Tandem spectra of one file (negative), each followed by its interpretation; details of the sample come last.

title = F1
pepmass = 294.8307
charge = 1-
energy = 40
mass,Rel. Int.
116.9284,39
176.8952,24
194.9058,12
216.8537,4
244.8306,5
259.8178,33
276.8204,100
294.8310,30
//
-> Likely inorganic or metal-containing ion. Retention 306 s.

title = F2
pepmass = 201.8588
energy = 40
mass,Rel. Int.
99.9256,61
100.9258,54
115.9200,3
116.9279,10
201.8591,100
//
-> Likely inorganic or metal-containing ion. Retention 275 s.

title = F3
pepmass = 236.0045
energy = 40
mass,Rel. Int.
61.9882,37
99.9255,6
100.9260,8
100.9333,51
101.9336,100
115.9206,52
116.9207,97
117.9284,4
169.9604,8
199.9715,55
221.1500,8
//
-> Likely inorganic or metal-containing ion. The spectrum may be mixed. Retention 275 s.

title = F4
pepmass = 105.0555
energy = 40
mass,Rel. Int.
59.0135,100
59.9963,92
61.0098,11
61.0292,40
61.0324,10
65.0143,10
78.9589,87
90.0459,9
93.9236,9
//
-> Composition C4H9O3-; not identified further. This ion alone may not settle the call. Much of the strong signal is not assigned to this ion. Retention 275 s.

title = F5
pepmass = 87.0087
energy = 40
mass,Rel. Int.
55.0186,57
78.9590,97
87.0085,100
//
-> Tentative composition C3H3O3-. The spectrum may be mixed. Retention 301 s.

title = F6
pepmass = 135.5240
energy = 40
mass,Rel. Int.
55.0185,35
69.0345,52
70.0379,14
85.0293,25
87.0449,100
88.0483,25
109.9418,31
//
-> Formula: undetermined. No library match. The spectrum may be mixed. Retention 273 s.

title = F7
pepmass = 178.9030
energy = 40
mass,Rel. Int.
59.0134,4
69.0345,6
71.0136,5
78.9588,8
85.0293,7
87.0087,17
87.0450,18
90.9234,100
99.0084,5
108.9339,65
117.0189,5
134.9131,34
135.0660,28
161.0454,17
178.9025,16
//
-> Mass differences fit CO2 to 134.9131. Formula: undetermined. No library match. The spectrum may be mixed. Retention 277 s.

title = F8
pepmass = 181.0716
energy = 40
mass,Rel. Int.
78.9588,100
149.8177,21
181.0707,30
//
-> Composition C6H13O6-; not identified further. This ion alone may not settle the call. Retention 275 s.

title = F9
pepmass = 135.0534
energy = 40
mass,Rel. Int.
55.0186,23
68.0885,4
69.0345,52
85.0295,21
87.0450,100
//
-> Low-mass fragments fit 87.0450 C4H7O2-, 69.0345 C4H5O-, 55.0186 C3H3O-. Formula: undetermined. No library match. The spectrum may be mixed. Retention 282 s.

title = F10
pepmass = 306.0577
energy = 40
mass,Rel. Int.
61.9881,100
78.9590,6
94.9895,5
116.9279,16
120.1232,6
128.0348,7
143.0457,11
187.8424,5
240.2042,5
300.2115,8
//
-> Low-mass fragments fit 143.0457 C5H7N2O3-, 128.0348 C5H6NO3-. Ranked ion formulas (unconfirmed): C9H12N3O9- (46% of fragment height). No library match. Retention 285 s.

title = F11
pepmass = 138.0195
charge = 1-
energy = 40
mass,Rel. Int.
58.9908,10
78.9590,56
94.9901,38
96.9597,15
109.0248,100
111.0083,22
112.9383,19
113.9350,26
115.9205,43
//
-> Tentative composition C6H4NO3-. This spectrum alone may not be enough to confirm it. Much of the strong signal is not assigned to this ion. Retention 294 s.

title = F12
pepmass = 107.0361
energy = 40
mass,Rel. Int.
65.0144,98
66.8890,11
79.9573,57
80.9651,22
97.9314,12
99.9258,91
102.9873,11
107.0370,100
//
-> Tentative composition C4H3N4-. The spectrum may be mixed. Retention 286 s.

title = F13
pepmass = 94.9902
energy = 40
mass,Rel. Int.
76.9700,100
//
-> Tentative composition CH4O3P-. Much of the strong signal is not assigned to this ion. The spectrum may be mixed. Retention 290 s.

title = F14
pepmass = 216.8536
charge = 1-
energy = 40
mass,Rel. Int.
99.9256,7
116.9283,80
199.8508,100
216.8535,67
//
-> Likely inorganic or metal-containing ion. Retention 284 s.

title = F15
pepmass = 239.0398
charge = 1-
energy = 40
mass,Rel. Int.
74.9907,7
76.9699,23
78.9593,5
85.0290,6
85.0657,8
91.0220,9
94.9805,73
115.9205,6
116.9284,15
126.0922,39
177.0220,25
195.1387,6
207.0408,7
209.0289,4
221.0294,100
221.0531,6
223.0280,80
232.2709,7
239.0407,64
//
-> Mass differences fit H2O to 221.0294. Low-mass fragments fit 85.0657 C5H9O-, 85.0290 C4H5O2-. Formula: undetermined. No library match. Retention 278 s.

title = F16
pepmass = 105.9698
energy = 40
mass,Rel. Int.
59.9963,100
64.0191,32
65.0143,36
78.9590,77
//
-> Mass differences fit HCN to 78.9590. Formula: undetermined. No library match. The spectrum may be mixed. Retention 270 s.

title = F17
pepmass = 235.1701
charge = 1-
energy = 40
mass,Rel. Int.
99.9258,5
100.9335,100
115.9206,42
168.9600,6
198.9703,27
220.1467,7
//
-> C15H23O2-; most likely C15H24O2 as [M-H]-. No structure assigned. Much of the strong signal is not assigned to this ion. The spectrum may be mixed. Retention 281 s.

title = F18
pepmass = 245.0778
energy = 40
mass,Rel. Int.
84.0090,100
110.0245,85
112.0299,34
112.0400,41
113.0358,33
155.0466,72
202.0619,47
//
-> [M-H]- of C9H14N2O6, probably 5,6-Dihydrouridine, O=C1CCN(C2OC(CO)C(O)C2O)C(=O)N1. The spectrum may be mixed. Retention 290 s.
Fragment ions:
84.0090 C3H2NO2-
110.0245 C5H4NO2-
112.0400 C5H6NO2-
113.0358 C4H5N2O2-
155.0466 C6H7N2O3-
Possible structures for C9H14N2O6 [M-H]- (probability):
5,6-Dihydrouridine, O=C1CCN(C2OC(CO)C(O)C2O)C(=O)N1, p=0.76
O=C1CCNC(=O)N1C1OC(CO)C(O)C1O, p=0.05
NCc1cc(=O)n(C2OC(CO)C(O)C2O)o1 (in silico), p=0.03
other, p=0.16

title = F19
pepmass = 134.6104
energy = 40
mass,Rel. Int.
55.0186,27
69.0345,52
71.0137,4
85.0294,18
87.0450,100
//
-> Formula: undetermined. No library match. The spectrum may be mixed. Retention 273 s.

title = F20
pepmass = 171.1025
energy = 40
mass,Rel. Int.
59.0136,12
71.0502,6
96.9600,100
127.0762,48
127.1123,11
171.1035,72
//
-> Tentative composition C9H15O3-. The spectrum may be mixed. Retention 277 s.

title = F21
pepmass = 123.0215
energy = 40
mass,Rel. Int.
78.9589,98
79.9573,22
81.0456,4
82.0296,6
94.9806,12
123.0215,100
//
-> Tentative composition C3H8O3P-. This spectrum alone may not be enough to confirm it. The spectrum may be mixed. Retention 287 s.
Fragment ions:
78.9589 O3P-
123.0215 precursor
Possible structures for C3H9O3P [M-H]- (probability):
propylphosphonic acid, CCCP(=O)(O)O, p=0.33
propan-2-ylphosphonic acid, CC(C)P(=O)(O)O, p=0.06
other, p=0.61

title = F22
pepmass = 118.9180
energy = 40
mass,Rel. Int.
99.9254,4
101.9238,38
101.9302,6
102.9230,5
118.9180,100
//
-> Likely inorganic or metal-containing ion. The spectrum may be mixed. Retention 276 s.

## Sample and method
Mass spectrometer: Thermo Q Exactive HF-X Orbitrap
Study design: Untargeted metabolomics of mouse cortex and hippocampus compares normal daily sleep, rebound sleep after gentle sleep deprivation, and sickness sleep after LPS injection. All samples were collected at the same time of day to remove circadian effects.
Sample metadata: method: data-dependent MS/MS, negative mode; run type: pooled QC; chromatography: HILIC; SeQuant ZIC- pHILIC (150 x 2.1mm,5um); material: Brain
Data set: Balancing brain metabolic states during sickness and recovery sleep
